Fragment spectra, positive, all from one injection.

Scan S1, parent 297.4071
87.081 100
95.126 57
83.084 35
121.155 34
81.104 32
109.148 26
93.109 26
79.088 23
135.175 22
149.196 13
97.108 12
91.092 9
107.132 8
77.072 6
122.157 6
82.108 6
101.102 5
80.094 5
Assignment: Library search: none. No confident formula. Fragments with one fitting formula: 83.084 C6H11+, 77.072 C2H9N2O+. Elutes at 5.6 min.

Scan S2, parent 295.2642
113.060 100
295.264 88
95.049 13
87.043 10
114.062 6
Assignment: C19H35O2+; most likely C19H34O2 as [M+H]+. No structure assigned. Confidence 0.73. Elutes at 5.3 min.
Structure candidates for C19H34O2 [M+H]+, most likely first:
  tridecyl (2E,4E)-hexa-2,4-dienoate, CC=CC=CC(=O)OCCCCCCCCCCCCC 14%
  something else 86%
Peak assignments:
  m/z 87.043 C4H7O2+
  m/z 95.049 C6H7O+
  m/z 113.060 C6H9O2+ loss of C13H26
  m/z 295.264 precursor

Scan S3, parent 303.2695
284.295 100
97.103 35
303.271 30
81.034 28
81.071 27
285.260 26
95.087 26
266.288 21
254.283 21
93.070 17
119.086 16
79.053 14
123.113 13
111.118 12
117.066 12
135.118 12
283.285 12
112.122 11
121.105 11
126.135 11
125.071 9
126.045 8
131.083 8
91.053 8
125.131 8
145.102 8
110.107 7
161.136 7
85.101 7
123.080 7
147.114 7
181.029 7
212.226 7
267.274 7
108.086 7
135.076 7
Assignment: Ion formula probably C21H35O+. May be an in-source fragment. Much of the strong signal is not assigned to this ion. Elutes at 5.3 min.

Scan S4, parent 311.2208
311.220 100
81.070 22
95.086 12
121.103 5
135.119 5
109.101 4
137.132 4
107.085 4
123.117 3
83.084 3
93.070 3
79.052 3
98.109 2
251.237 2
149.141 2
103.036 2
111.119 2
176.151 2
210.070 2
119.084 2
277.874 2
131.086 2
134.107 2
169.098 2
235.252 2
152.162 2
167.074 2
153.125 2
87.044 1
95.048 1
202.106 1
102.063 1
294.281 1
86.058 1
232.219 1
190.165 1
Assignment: [M+Na]+ of C16H32O4; a weak lead is Diethylene glycol monolaurate, CCCCCCCCCCCC(=O)OCCOCCO or something close to it. Class: Fatty Acyls. This ion alone may not settle the call. Confidence 0.62. Elutes at 4.8 min.
Peak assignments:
  m/z 81.070 C6H9+
  m/z 87.044 C4H7O2+
  m/z 93.070 C7H9+
  m/z 95.086 C7H11+
  m/z 107.085 C8H11+
  m/z 109.101 C8H13+
  m/z 123.117 C9H15+ loss of C7H17NaO4
  m/z 131.086 C10H11+ loss of C6H21NaO4
  m/z 153.125 C8H18NaO+ loss of C8H14O3
  m/z 311.220 precursor

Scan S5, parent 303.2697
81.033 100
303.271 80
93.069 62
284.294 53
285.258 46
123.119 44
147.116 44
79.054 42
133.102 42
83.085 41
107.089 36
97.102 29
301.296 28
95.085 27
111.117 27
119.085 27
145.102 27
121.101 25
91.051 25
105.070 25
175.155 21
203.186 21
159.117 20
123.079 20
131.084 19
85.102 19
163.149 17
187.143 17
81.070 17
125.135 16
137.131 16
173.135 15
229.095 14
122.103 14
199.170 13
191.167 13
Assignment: Ion formula probably C21H35O+. Confidence 0.53. Elutes at 5.3 min.
Structure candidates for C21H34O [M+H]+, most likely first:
  CCCCC=CCC1CC1CC#CC=CC(O)CCCCC 7%
  CCCCC=CCC1CC1CC=CC#CC(O)CCCCC 6%
  something else 87%
Peak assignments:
  m/z 79.054 C6H7+
  m/z 81.033 C5H5O+
  m/z 81.070 C6H9+
  m/z 83.085 C6H11+
  m/z 85.102 C6H13+
  m/z 93.069 C7H9+
  m/z 95.085 C7H11+
  m/z 97.102 C7H13+
  m/z 105.070 C8H9+ loss of C13H26O
  m/z 111.117 C8H15+ loss of C13H20O
  m/z 119.085 C9H11+ loss of C12H24O
  m/z 121.101 C9H13+ loss of C12H22O
  m/z 123.079 C8H11O+ loss of C13H24
  m/z 131.084 C10H11+ loss of C11H24O
  m/z 133.102 C10H13+ loss of C11H22O
  m/z 137.131 C10H17+ loss of C11H18O
  m/z 145.102 C11H13+ loss of C10H22O
  m/z 147.116 C11H15+ loss of C10H20O
  m/z 159.117 C12H15+ loss of C9H20O
  m/z 163.149 C12H19+ loss of C9H16O
  m/z 285.258 C21H33+ loss of H2O
  m/z 303.271 precursor

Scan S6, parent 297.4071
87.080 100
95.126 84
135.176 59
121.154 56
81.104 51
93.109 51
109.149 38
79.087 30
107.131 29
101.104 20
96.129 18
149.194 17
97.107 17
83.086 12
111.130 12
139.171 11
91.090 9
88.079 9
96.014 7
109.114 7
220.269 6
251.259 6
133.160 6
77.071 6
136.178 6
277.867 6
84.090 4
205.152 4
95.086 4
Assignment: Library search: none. No confident formula. Fragments with one fitting formula: 83.086 C6H11+, 77.071 C2H9N2O+. Elutes at 5.7 min.

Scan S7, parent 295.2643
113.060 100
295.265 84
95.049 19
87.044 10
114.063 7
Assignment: C19H35O2+; most likely C19H34O2 as [M+H]+. No structure assigned. Confidence 0.72. Elutes at 5.3 min.
Structure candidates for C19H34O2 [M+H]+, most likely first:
  tridecyl (2E,4E)-hexa-2,4-dienoate, CC=CC=CC(=O)OCCCCCCCCCCCCC 14%
  something else 86%
Peak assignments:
  m/z 87.044 C4H7O2+
  m/z 95.049 C6H7O+
  m/z 113.060 C6H9O2+ loss of C13H26
  m/z 295.265 precursor

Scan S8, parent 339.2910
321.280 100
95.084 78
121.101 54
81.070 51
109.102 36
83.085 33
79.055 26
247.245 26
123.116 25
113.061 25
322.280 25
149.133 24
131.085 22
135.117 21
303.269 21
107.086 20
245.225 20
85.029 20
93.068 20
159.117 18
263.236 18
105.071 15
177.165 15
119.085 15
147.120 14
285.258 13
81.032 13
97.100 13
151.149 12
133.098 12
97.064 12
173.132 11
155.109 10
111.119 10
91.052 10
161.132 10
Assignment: [M+H]+ of C21H38O3; a weak lead is 1,2-dihydroxyhenicosa-12,15-dien-4-one, CCCCCC=CCC=CCCCCCCCC(=O)CC(O)CO or something close to it. Confidence 0.67. Elutes at 5.3 min.
Structure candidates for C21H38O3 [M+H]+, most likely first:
  1,2-dihydroxyhenicosa-12,15-dien-4-one, CCCCCC=CCC=CCCCCCCCC(=O)CC(O)CO 67%
  something else 33%
Peak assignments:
  m/z 79.055 C6H7+
  m/z 81.032 C5H5O+
  m/z 81.070 C6H9+
  m/z 83.085 C6H11+
  m/z 85.029 C4H5O2+
  m/z 95.084 C7H11+
  m/z 97.064 C6H9O+
  m/z 97.100 C7H13+
  m/z 105.071 C8H9+
  m/z 107.086 C8H11+
  m/z 109.102 C8H13+
  m/z 113.061 C6H9O2+
  m/z 119.085 C9H11+
  m/z 121.101 C9H13+
  m/z 123.116 C9H15+
  m/z 131.085 C10H11+
  m/z 135.117 C10H15+
  m/z 149.133 C11H17+ loss of C10H22O3
  m/z 151.149 C11H19+ loss of C10H20O3
  m/z 159.117 C12H15+ loss of C9H24O3
  m/z 161.132 C12H17+ loss of C9H22O3
  m/z 173.132 C13H17+ loss of C8H22O3
  m/z 177.165 C13H21+ loss of C8H18O3
  m/z 245.225 C18H29+ loss of C3H10O3
  m/z 263.236 C18H31O+ loss of C3H8O2
  m/z 285.258 C21H33+ loss of 3 H2O
  m/z 303.269 C21H35O+ loss of 2 H2O
  m/z 321.280 C21H37O2+ loss of H2O

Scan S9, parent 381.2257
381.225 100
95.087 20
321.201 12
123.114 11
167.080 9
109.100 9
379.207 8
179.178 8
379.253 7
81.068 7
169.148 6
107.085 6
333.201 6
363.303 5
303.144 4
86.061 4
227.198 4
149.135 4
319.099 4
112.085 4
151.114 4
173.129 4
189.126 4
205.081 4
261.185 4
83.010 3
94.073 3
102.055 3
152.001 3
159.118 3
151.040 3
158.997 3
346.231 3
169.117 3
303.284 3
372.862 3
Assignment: Ion formula probably C19H34NaO6+. This scan alone may not settle the call. Elutes at 4.8 min.

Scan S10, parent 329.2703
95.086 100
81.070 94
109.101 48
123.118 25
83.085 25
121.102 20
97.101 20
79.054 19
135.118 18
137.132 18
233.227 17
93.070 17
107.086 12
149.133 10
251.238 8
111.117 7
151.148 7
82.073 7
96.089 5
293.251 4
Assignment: [M+H]+ of C19H36O4; a weak lead is Avocadene 1-acetate, C=CCCCCCCCCCCCC(O)CC(O)COC(C)=O or something close to it. Confidence 0.67. Elutes at 4.9 min.
Structure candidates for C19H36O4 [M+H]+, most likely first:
  Avocadene 1-acetate, C=CCCCCCCCCCCCC(O)CC(O)COC(C)=O 67%
  [(3R,5R)-1,3-dihydroxyheptadec-16-en-5-yl] acetate, C=CCCCCCCCCCCC(CC(O)CCO)OC(C)=O 7%
  3,5-dihydroxyheptadec-16-enyl acetate, C=CCCCCCCCCCCC(O)CC(O)CCOC(C)=O 5%
  1,5-dihydroxyheptadec-16-en-3-yl acetate, C=CCCCCCCCCCCC(O)CC(CCO)OC(C)=O 4%
  something else 17%
Peak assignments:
  m/z 79.054 C6H7+
  m/z 81.070 C6H9+
  m/z 83.085 C6H11+
  m/z 93.070 C7H9+
  m/z 95.086 C7H11+
  m/z 97.101 C7H13+
  m/z 107.086 C8H11+
  m/z 109.101 C8H13+
  m/z 111.117 C8H15+
  m/z 121.102 C9H13+
  m/z 123.118 C9H15+
  m/z 135.118 C10H15+ loss of C9H22O4
  m/z 137.132 C10H17+ loss of C9H20O4
  m/z 149.133 C11H17+ loss of C8H20O4
  m/z 151.148 C11H19+ loss of C8H18O4
  m/z 233.227 C17H29+ loss of C2H8O4
  m/z 251.238 C17H31O+ loss of C2H6O3

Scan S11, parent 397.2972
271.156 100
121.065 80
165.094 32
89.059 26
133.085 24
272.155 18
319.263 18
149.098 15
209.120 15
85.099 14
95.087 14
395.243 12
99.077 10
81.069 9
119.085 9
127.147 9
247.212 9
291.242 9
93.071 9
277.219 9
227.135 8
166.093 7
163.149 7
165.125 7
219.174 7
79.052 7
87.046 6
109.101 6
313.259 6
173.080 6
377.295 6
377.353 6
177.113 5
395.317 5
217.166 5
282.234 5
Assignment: C23H41O5+; most likely C23H40O5 as [M+H]+. No structure assigned. This scan alone may not settle the call. Confidence 0.76. Elutes at 4.8 min.
Structure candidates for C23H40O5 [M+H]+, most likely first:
  nonoxynol 4, CCCCCCCCCc1ccc(OCCOCCOCCOCCO)cc1 27%
  CC(C)CCCCCCc1ccc(OCCOCCOCCOCCO)cc1 8%
  2-[2-[2-(2-nonoxyethoxy)ethoxy]ethoxy]ethoxybenzene, CCCCCCCCCOCCOCCOCCOCCOc1ccccc1 8%
  CCCC(C)(CC(C)C)c1ccc(OCCOCCOCCOCCO)cc1 3%
  CCCCCCC(C)(C)c1ccc(OCCOCCOCCOCCO)cc1 3%
  something else 51%
Peak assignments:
  m/z 81.069 C6H9+
  m/z 93.071 C7H9+
  m/z 109.101 C8H13+
  m/z 119.085 C9H11+
  m/z 121.065 C8H9O+
  m/z 149.098 C10H13O+
  m/z 163.149 C12H19+
  m/z 173.080 C8H13O4+
  m/z 219.174 C15H23O+ loss of C8H18O4
  m/z 271.156 C14H23O5+ loss of C9H18
  m/z 319.263 C21H35O2+ loss of C2H6O3

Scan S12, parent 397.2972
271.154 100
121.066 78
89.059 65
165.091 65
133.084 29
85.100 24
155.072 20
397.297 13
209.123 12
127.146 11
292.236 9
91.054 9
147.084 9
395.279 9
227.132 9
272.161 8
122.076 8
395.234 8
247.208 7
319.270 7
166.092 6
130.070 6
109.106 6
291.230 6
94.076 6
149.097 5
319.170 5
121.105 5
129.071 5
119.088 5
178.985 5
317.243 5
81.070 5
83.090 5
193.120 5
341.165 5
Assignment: [M+H]+ of C23H40O5; a weak lead is nonoxynol 4, CCCCCCCCCc1ccc(OCCOCCOCCOCCO)cc1 or something close to it. Confidence 0.51. Elutes at 4.8 min.
Structure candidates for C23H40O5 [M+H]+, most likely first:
  CCCCCCC(C)(C)c1ccc(OCCOCCOCCOCCO)cc1 25%
  nonoxynol 4, CCCCCCCCCc1ccc(OCCOCCOCCOCCO)cc1 19%
  something else 56%
Peak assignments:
  m/z 81.070 C6H9+
  m/z 85.100 C6H13+
  m/z 91.054 C7H7+
  m/z 121.066 C8H9O+
  m/z 129.071 C10H9+
  m/z 149.097 C10H13O+
  m/z 155.072 C8H11O3+
  m/z 165.091 C10H13O2+
  m/z 247.208 C17H27O+ loss of C6H14O4
  m/z 271.154 C14H23O5+ loss of C9H18
  m/z 291.230 C19H31O2+ loss of C4H10O3
  m/z 397.297 precursor

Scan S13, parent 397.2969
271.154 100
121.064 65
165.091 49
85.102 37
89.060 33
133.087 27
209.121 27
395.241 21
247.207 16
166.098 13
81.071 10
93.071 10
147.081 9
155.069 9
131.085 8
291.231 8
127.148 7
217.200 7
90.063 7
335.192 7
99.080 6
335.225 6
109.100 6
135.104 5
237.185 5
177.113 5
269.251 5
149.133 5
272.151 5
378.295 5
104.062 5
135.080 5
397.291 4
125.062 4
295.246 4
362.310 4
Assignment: [M+H]+ of C23H40O5; a weak lead is nonoxynol 4, CCCCCCCCCc1ccc(OCCOCCOCCOCCO)cc1 or something close to it. Confidence 0.51. Elutes at 4.8 min.
Structure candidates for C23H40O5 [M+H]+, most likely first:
  CCCCCCC(C)(C)c1ccc(OCCOCCOCCOCCO)cc1 25%
  nonoxynol 4, CCCCCCCCCc1ccc(OCCOCCOCCOCCO)cc1 19%
  something else 56%
Peak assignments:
  m/z 81.071 C6H9+
  m/z 85.102 C6H13+
  m/z 93.071 C7H9+
  m/z 99.080 C6H11O+
  m/z 109.100 C8H13+
  m/z 121.064 C8H9O+
  m/z 127.148 C9H19+
  m/z 131.085 C10H11+
  m/z 135.080 C9H11O+
  m/z 147.081 C10H11O+
  m/z 149.133 C11H17+
  m/z 155.069 C8H11O3+
  m/z 165.091 C10H13O2+
  m/z 237.185 C15H25O2+ loss of C8H16O3
  m/z 247.207 C17H27O+ loss of C6H14O4
  m/z 271.154 C14H23O5+ loss of C9H18
  m/z 291.231 C19H31O2+ loss of C4H10O3
  m/z 397.291 precursor

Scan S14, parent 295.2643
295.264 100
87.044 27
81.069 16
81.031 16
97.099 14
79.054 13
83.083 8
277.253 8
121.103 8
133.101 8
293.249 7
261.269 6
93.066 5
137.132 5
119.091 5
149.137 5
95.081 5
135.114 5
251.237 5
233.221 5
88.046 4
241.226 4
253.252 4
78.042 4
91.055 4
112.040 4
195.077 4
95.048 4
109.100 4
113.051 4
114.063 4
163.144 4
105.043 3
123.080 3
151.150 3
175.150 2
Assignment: Ion formula probably C19H35O2+. Elutes at 5.1 min.

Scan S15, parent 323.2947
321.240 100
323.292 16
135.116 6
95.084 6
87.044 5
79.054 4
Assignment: Ion formula C21H39O2+; adduct and structure open. This scan alone may not settle the call. Much of the strong signal is not assigned to this ion. Elutes at 5.2 min.

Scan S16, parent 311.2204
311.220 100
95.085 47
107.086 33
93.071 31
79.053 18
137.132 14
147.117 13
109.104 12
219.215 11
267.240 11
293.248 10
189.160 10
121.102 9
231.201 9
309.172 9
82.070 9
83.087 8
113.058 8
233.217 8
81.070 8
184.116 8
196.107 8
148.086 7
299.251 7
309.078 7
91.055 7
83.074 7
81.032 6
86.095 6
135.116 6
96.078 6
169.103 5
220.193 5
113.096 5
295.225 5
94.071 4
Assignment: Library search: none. No confident formula. Fragments with one fitting formula: 147.117 C11H15+, 121.102 C9H13+, 107.086 C8H11+, 93.071 C7H9+, 91.055 C7H7+, 86.095 C5H12N+, 83.087 C6H11+, 81.070 C6H9+. Elutes at 4.8 min.

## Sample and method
Sample origin: Homo sapiens
Acquired on: maXis
Study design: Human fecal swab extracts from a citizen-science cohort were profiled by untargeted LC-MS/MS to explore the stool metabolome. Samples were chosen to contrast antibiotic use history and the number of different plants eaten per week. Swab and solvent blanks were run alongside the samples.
Material: feces (swab extract)
Extract: 90% ethanol
Project: AMG 500 09202016
